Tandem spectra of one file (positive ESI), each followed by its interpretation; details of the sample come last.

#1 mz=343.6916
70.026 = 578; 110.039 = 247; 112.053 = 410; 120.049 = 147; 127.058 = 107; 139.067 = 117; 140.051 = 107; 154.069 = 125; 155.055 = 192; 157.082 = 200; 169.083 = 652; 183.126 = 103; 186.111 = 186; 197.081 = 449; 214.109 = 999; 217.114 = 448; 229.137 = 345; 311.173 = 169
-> Formula: undetermined. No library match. Retention time: 3.0 min.

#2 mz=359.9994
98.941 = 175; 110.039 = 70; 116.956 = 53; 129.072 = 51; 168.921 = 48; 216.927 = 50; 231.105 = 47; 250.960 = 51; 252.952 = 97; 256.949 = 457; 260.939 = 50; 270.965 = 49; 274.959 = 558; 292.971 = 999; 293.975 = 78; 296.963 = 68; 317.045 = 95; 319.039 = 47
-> Likely inorganic or metal-containing ion. (p = 0.80). Retention time: 9.7 min.

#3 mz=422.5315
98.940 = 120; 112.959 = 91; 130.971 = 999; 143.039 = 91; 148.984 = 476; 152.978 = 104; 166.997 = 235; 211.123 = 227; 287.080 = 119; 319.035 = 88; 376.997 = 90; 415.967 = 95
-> Likely inorganic or metal-containing ion. (p = 0.80). Retention time: 0.5 min.

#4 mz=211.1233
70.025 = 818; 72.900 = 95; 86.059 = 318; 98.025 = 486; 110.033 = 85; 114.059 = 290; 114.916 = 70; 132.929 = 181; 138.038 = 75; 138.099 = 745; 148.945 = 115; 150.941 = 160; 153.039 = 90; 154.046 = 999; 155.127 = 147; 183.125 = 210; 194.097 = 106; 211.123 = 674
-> Precursor loses NH3 to 194.097. Formula: undetermined. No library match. Retention time: 0.6 min.

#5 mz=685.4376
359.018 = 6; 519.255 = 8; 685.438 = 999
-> Tentative composition C42H63NaO4P+. This ion alone may not settle the call. Retention time: 7.3 min.

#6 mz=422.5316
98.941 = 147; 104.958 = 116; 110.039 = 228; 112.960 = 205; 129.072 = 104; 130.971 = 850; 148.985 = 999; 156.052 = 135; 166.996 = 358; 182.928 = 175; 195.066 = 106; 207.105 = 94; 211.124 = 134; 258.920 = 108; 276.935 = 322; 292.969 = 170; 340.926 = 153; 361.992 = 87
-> Likely inorganic or metal-containing ion. (p = 0.80). Retention time: 9.9 min.

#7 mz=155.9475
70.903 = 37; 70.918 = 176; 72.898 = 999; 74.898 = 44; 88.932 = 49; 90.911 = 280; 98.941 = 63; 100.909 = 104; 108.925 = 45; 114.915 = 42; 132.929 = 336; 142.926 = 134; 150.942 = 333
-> Likely inorganic or metal-containing ion. (p = 0.80). Retention time: 9.5 min.

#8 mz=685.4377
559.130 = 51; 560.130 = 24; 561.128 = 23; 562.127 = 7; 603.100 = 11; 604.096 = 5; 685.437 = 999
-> Tentative composition C42H63NaO4P+. This ion alone may not settle the call. Retention time: 6.2 min.

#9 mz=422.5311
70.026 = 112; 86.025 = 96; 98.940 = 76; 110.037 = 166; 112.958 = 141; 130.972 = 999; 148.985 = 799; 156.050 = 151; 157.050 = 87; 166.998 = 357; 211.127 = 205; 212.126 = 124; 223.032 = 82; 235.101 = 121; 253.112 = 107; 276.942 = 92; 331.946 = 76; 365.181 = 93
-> Likely inorganic or metal-containing ion. (p = 0.80). Retention time: 2.9 min.

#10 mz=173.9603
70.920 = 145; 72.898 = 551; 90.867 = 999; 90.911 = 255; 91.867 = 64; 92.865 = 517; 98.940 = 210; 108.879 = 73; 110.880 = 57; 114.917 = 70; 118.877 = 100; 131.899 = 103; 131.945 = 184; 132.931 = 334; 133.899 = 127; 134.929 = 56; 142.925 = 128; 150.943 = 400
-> Likely inorganic or metal-containing ion. (p = 0.80). Retention time: 9.6 min.

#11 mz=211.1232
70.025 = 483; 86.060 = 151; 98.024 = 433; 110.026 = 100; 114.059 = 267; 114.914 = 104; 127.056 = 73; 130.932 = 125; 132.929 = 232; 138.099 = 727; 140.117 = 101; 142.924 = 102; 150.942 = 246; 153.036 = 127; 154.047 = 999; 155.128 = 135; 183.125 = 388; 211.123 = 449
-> Formula: undetermined. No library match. Retention time: 1.3 min.

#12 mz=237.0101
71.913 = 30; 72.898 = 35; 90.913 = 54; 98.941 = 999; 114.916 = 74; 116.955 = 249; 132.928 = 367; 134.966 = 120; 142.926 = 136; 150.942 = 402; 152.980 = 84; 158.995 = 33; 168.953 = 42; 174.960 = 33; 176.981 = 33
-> Likely inorganic or metal-containing ion. (p = 0.80). Retention time: 1.6 min.

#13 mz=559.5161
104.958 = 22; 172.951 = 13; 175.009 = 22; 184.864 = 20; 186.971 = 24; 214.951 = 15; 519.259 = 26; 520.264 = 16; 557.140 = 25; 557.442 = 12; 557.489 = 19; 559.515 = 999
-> Likely inorganic or metal-containing ion. A better scan would help confirm this. (p = 0.78). Retention time: 7.1 min.

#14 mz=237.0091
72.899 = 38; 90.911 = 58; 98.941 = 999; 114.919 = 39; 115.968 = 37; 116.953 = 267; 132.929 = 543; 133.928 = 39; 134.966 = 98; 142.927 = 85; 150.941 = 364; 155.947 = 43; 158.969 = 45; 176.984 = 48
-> Likely inorganic or metal-containing ion. (p = 0.80). Retention time: 1.0 min.

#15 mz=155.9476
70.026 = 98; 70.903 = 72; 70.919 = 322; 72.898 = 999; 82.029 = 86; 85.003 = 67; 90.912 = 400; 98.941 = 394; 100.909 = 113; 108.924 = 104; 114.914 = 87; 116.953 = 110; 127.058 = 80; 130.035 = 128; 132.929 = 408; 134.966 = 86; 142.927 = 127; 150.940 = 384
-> Likely inorganic or metal-containing ion. (p = 0.80). Retention time: 0.7 min.

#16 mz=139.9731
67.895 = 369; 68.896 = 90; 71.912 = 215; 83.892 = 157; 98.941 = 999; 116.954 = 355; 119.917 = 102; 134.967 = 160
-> Likely inorganic or metal-containing ion. (p = 0.80). Retention time: 9.6 min.

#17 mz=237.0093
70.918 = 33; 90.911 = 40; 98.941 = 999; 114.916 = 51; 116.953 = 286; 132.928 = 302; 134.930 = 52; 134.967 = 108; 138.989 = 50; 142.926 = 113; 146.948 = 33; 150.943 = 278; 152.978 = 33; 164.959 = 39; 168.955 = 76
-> Likely inorganic or metal-containing ion. A better scan would help confirm this. (p = 0.78). Retention time: 0.3 min.

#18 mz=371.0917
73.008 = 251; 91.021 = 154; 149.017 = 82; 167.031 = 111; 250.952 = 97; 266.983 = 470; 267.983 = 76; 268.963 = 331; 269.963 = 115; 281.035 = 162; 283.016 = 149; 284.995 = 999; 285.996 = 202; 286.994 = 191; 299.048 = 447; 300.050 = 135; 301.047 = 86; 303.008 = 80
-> Likely iron adduct ion: FeC14H23N2O6+. A better scan would help confirm this. (p = 0.73). Retention time: 5.8 min.

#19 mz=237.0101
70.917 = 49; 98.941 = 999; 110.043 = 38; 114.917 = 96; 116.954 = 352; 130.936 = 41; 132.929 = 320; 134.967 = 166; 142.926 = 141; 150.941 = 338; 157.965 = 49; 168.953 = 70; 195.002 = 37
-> Likely inorganic or metal-containing ion. (p = 0.80). Retention time: 2.2 min.

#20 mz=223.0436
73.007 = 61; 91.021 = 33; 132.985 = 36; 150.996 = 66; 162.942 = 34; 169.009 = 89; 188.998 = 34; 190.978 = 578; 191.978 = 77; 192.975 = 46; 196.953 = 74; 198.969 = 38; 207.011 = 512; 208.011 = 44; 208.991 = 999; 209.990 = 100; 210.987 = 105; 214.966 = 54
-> Likely inorganic or metal-containing ion. A better scan would help confirm this. (p = 0.78). Retention time: 4.1 min.

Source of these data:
Mass spectrometer: impact HD
Run type: blank
Project: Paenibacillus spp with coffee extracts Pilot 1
